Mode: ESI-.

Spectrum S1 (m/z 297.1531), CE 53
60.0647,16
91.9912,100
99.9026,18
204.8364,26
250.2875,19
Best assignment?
C16H25O3S-; most likely C16H26O3S as [M-H]-. No structure assigned. Class: Benzene and substituted derivatives. A better scan would help confirm this. tR 1.0 min.
Chance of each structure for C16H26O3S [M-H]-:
- 4-decan-3-ylbenzenesulfonic acid, CCCCCCCC(CC)c1ccc(S(=O)(=O)O)cc1, p=23%
- 4-decan-5-ylbenzenesulfonic acid, CCCCCC(CCCC)c1ccc(S(=O)(=O)O)cc1, p=12%
- C10-LAS, CCCCCCC(CCC)c1ccc(S(=O)(=O)O)cc1, p=9%
- 4-decan-2-ylbenzenesulfonic acid, CCCCCCCCC(C)c1ccc(S(=O)(=O)O)cc1, p=8%
- other, p=48%

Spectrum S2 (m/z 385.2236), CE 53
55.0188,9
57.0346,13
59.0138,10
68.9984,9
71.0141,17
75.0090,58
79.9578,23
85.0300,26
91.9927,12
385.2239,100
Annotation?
Ion formula probably C20H33O7-. tR 1.0 min.
Peaks:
- 55.0188 C3H3O-
- 57.0346 C3H5O-
- 59.0138 C2H3O2-
- 68.9984 C3HO2-
- 71.0141 C3H3O2-
- 75.0090 C2H3O3-
- 85.0300 C4H5O2-
- 385.2239 C20H33O7- (precursor)

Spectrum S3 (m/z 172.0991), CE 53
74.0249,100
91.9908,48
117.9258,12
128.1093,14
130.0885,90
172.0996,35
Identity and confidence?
Mass differences fit C2H2O to 130.0885, CO2 to 128.1093. Low-mass fragments fit 74.0249 C2H4NO2-. Often a marker: 74.0249 (glycinate); isomers are possible. No formula scored well. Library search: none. tR 1.0 min.

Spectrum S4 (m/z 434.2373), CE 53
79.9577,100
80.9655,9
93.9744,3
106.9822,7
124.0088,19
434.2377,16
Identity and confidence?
Tentatively the lipid FA 22:6 amide of taurine (C24H37NO4S, [M-H]-). tR 1.0 min.
Peaks:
- 80.9655 HO3S-
- 434.2377 C24H36NO4S- (precursor)

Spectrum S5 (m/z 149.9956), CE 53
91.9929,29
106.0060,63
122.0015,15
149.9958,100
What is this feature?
Ion formula probably C3H5NO4P-. tR 1.1 min.
Peaks:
- 122.0015 C2H5NO3P- (CO lost)
- 149.9958 C3H5NO4P- (precursor)

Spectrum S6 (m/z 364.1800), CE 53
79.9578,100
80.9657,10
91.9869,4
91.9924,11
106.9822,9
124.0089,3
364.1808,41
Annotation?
Candidate ion formulas, none certain: C16H30NO6S- 0.35. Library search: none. tR 1.1 min.

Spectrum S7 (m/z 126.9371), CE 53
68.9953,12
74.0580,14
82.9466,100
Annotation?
Reads as inorganic or metal-containing ion. A better scan would help confirm this. tR 1.1 min.

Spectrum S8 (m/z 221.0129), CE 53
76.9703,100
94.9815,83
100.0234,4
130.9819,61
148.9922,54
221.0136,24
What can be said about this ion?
Reads as inorganic or metal-containing ion. tR 1.1 min.

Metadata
Species: Mus musculus
Mass spectrometer: Thermo Q Exactive Orbitrap
This injection: time: 4 h after injection; treatment: intracerebroventricular leptin; dose: 3 µg per mouse; material: duodenum intestinal content; sample source: Intestinal content; chromatography: HILIC; Merck SeQuant ZIC-HILIC (150 x 2.1 mm, 5 µm)
Study: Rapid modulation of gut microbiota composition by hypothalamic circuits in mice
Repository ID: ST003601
